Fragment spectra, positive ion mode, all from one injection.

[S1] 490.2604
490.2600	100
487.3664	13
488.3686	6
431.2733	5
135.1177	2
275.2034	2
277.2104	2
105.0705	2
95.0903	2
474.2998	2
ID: Best ion formula, uncertain: C25H41NNaO5S+. This ion alone may not settle the call. Elutes at 7.5 min.

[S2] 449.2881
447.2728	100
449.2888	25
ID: Best ion formula, uncertain: C24H42NaO6+. This ion alone may not settle the call. Elutes at 7.3 min.

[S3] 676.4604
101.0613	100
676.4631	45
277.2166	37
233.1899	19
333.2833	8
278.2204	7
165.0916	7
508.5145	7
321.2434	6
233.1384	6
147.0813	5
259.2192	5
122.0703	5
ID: C35H66NO11+; most likely C35H62O11 as [M+NH4]+. No structure assigned. A better scan would help confirm this. Elutes at 7.4 min.

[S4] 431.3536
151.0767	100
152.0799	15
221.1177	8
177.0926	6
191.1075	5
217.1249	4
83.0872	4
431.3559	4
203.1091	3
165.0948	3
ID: C28H47O3+; most likely C28H46O3 as [M+H]+. No structure assigned. Likely class: Prenol lipids. Elutes at 7.4 min.
Structure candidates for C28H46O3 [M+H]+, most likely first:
- Cc1c(O)cc2c(c1C)OC(C)(C(=O)CCC(C)CCCC(C)CCCC(C)C)CC2 (in silico) (0.08)
- Cc1c(O)cc2c(c1C)OC(C)(CCCC(C)CCCC(C)CCCC(C)C)CC2=O (0.04)
- not listed (0.88)

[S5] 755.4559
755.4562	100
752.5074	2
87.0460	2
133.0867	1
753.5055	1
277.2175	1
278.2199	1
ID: C38H68NaO13+; most likely C38H68O13 as [M+Na]+. No structure assigned. This ion alone may not settle the call. Elutes at 7.1 min.

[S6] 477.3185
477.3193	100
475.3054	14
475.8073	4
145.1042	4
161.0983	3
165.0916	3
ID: Best ion formula, uncertain: C26H46NaO6+. This ion alone may not settle the call. Elutes at 7.3 min.

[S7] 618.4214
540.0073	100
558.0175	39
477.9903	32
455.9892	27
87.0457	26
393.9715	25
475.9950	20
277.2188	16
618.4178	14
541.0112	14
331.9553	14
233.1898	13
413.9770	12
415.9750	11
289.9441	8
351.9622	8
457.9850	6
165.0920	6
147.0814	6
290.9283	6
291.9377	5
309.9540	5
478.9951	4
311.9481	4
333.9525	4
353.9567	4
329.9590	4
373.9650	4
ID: Composition C32H60NO10+; not identified further. Much of the strong signal is not assigned to this ion. Elutes at 7.2 min.

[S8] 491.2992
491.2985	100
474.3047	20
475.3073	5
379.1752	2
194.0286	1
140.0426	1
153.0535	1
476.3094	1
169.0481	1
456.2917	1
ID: Best ion formula, uncertain: C26H44NaO7+. A better scan would help confirm this. Elutes at 7.3 min.

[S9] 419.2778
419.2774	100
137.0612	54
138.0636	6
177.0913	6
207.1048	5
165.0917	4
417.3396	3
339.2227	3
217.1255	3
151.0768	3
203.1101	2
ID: C23H40NaO5+; most likely C23H40O5 as [M+Na]+. No structure assigned. This ion alone may not settle the call. Elutes at 7.1 min.

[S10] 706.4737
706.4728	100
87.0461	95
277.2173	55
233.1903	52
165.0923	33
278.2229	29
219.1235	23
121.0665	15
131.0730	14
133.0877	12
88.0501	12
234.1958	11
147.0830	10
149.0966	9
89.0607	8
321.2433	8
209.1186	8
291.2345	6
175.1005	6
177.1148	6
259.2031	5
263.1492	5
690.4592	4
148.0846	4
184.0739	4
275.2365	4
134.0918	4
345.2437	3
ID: Peaks explained: 277.2173 C18H29O2+, 233.1903 C16H25O+. C36H68NO12+; most likely C36H64O12 as [M+NH4]+. No structure assigned. Elutes at 7.1 min.
Structure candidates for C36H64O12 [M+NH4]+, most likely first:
- CCCCCCCCc1ccc(OCCOCCOCCOCCOCCOCCOCCOCCOCCOCCOC(C)=O)cc1 (0.20)
- CC(=O)OCCOCCOCCOCCOCCOCCOCCOCCOCCOCCOc1ccc(C(C)(C)CC(C)(C)C)cc1 (in silico) (0.13)
- not listed (0.67)

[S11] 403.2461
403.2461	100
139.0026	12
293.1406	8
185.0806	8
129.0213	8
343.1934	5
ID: Best ion formula, uncertain: C22H36NaO5+. A better scan would help confirm this. Elutes at 7.3 min.

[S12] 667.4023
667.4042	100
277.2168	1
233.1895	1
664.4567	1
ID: [M+Na]+ of C34H60O11; a weak lead is CCCCCCCCc1ccc(OCCOCCOCCOCCOCCOCCOCCOCCOCCOC(C)=O)cc1 or something close to it. This ion alone may not settle the call. Elutes at 7.1 min.

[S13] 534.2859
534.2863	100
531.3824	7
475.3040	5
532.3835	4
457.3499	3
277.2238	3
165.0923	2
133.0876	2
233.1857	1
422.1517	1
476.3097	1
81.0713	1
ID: Best ion formula, uncertain: C27H45NNaO6S+. A better scan would help confirm this. Elutes at 7.4 min.

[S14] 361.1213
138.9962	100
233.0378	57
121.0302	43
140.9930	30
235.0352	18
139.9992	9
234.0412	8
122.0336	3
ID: Peaks explained: 233.0378 C13H10ClO2+, 138.9962 C7H4ClO+, 121.0302 C7H5O2+. Likely Fenofibrate, CC(C)OC(=O)C(C)(C)Oc1ccc(C(=O)c2ccc(Cl)cc2)cc1 (C20H21ClO4, [M+H]+). Likely class: Benzene and substituted derivatives. Elutes at 7.1 min.
Structure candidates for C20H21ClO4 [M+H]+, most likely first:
- Fenofibrate, CC(C)OC(=O)C(C)(C)Oc1ccc(C(=O)c2ccc(Cl)cc2)cc1 (0.86)
- propyl 2-[4-(4-chlorobenzoyl)phenoxy]-2-methylpropanoate, CCCOC(=O)C(C)(C)Oc1ccc(C(=O)c2ccc(Cl)cc2)cc1 (0.06)
- not listed (0.08)

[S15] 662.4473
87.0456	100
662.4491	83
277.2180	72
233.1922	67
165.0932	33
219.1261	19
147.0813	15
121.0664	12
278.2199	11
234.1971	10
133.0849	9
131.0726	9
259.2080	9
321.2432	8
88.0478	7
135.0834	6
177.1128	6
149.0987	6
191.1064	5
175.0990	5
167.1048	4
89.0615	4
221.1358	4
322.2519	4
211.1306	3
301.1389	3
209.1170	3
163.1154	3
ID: [M+NH4]+ of C34H60O11; a weak lead is CCCCCCCCc1ccc(OCCOCCOCCOCCOCCOCCOCCOCCOCCOC(C)=O)cc1 or something close to it. Elutes at 7.1 min.
Structure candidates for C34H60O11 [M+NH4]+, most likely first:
- CCCCCCCCc1ccc(OCCOCCOCCOCCOCCOCCOCCOCCOCCOC(C)=O)cc1 (0.22)
- CC(=O)OCCOCCOCCOCCOCCOCCOCCOCCOCCOc1ccc(C(C)(C)CC(C)(C)C)cc1 (in silico) (0.06)
- not listed (0.72)

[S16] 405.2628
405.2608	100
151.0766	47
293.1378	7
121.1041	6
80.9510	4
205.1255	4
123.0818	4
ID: Best ion formula, uncertain: C22H38NaO5+. A better scan would help confirm this. Elutes at 7.5 min.
Structure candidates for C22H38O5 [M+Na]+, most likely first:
- misoprostol, CCCCC(C)(O)CC=CC1C(O)CC(=O)C1CCCCCCC(=O)OC (0.17)
- 4-(12-hydroxyoctadec-9-enoxy)-4-oxobut-2-enoic acid, CCCCCCC(O)CC=CCCCCCCCCOC(=O)C=CC(=O)O (0.03)
- not listed (0.80)

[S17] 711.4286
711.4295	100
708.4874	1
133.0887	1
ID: Composition C36H64NaO12+; not identified further. This ion alone may not settle the call. Elutes at 7.1 min.

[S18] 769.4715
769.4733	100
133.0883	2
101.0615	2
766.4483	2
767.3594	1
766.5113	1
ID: Composition C39H70NaO13+; not identified further. This ion alone may not settle the call. Elutes at 7.3 min.

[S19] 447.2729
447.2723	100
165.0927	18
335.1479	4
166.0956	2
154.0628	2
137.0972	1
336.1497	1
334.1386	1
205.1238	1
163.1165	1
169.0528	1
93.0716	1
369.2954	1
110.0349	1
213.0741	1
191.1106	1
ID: Best ion formula, uncertain: C24H40NaO6+. A better scan would help confirm this. Elutes at 7.3 min.

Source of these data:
Sample origin: Homo sapiens
Instrument: maXis
Study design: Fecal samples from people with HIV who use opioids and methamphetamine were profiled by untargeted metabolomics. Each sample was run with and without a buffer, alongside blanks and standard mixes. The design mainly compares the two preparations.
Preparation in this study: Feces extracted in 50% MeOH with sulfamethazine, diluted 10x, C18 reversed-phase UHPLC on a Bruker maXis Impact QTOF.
Extract: 50% methanol
Treatment: with buffer
Material: feces
Method: C18 RP-UHPLC, Bruker maXis Impact
Clinical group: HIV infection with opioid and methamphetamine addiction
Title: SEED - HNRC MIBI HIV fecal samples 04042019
